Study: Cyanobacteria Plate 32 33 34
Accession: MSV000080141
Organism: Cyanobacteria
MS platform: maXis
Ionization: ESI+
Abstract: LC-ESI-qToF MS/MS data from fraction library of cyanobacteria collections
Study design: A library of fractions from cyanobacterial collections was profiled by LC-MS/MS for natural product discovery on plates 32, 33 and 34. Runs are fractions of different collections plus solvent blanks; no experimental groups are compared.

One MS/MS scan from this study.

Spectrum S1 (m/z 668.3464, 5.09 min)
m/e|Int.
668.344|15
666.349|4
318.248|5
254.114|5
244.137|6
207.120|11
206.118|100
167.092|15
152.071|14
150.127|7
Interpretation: Small ions: 152.071 C8H10NO2+, 150.127 C10H16N+. Ranked ion formulas (unconfirmed): C34H54NO10S+, score 0.14. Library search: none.
